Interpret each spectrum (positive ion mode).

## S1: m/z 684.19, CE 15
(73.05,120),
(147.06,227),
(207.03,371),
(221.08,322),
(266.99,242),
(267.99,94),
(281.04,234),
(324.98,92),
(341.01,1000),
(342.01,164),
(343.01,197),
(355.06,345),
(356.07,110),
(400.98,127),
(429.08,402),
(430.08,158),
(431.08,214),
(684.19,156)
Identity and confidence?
Reads as siloxane background ion. A better scan would help confirm this. Estimated probability 0.92. RT 22.5 min.

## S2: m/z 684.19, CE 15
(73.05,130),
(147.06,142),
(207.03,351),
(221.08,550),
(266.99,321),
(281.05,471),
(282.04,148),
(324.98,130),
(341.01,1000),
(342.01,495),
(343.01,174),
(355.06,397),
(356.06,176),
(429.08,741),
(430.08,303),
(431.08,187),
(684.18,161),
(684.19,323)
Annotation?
Reads as siloxane background ion. A better scan would help confirm this. Estimated probability 0.93. RT 22.6 min.

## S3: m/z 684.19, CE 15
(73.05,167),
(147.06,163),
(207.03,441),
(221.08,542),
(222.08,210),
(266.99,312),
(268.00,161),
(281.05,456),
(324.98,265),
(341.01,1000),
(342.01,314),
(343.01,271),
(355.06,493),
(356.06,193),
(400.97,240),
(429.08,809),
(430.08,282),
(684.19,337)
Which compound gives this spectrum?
Reads as siloxane background ion. A better scan would help confirm this. Estimated probability 0.93. RT 22.6 min.

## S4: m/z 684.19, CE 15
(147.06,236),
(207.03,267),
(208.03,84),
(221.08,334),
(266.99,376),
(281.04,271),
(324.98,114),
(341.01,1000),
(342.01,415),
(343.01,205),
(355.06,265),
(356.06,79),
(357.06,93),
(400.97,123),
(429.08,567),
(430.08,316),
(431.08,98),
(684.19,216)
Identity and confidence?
Reads as siloxane background ion. A better scan would help confirm this. Estimated probability 0.93. RT 22.8 min.

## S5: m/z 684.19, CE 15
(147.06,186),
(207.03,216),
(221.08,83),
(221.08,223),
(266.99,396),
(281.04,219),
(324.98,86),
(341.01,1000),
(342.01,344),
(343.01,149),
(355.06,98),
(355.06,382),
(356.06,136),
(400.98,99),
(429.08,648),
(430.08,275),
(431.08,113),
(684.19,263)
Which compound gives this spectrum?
Reads as siloxane background ion. A better scan would help confirm this. Estimated probability 0.93. RT 23.0 min.

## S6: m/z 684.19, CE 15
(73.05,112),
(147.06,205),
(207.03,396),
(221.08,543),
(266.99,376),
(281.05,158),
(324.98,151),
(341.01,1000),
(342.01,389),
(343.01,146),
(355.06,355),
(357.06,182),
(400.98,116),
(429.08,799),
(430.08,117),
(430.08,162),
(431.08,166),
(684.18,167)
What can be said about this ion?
Reads as siloxane background ion. A better scan would help confirm this. Estimated probability 0.93. RT 23.0 min.

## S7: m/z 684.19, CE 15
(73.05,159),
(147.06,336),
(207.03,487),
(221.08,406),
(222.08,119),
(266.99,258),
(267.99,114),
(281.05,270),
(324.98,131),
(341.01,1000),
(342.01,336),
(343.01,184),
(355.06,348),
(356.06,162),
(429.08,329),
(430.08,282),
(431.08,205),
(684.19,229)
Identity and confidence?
Reads as siloxane background ion. A better scan would help confirm this. Estimated probability 0.93. RT 23.1 min.

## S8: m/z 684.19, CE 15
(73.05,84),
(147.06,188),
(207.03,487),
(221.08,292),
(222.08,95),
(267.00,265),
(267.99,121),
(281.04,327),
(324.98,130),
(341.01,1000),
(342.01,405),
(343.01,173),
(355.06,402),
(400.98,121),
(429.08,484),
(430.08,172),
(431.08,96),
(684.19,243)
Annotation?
Reads as siloxane background ion. A better scan would help confirm this. Estimated probability 0.93. RT 23.3 min.

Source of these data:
Acquired on: Waters SYNAPT G2-S
